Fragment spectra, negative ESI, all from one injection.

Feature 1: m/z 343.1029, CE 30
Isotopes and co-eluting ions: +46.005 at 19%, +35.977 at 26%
strong (>30%): 165.019 [C8H5O4- (loss of C7H14O5)] 166.025 135.044 [C8H7O2-] 150.032 [C8H6O3-•]
-> Ion C15H19O9-, likely [M-H]- of C15H20O9; structure open. This scan alone may not settle the call. Retention time: 122 s.
Candidates for C15H20O9 [M-H]-, with the chance of each: pleoside, COc1cc(O)c(C(C)=O)c(OC2OC(CO)C(O)C(O)C2O)c1, p=0.09; COc1cc(C(=O)O)cc(C)c1OC1OC(CO)C(O)C(O)C1O, p=0.03; none of these, p=0.88

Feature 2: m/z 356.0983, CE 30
strong (>30%): 135.045 [C8H7O2-] 193.060
-> Ion formula probably C19H18NO4S-. The spectrum may be mixed. Retention time: 81 s.

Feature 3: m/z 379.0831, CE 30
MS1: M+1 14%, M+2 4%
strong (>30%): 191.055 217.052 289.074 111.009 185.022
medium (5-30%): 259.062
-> Ion formula probably C11H22O12P-. What was isolated is the M+2 isotope of that ion. Retention time: 42 s.

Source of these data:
Organism: Ipomoea batatas
Instrument: Shimadzu LCMS-9030
Material: leaves
Method: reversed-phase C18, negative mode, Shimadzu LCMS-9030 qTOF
Strain: Jane
Extract: 80% methanol
Sample: number: 4; chromatography: Reversed phase; Shim pack Velox C18 (100 x 2.1 mm, 2.7 um)
Study: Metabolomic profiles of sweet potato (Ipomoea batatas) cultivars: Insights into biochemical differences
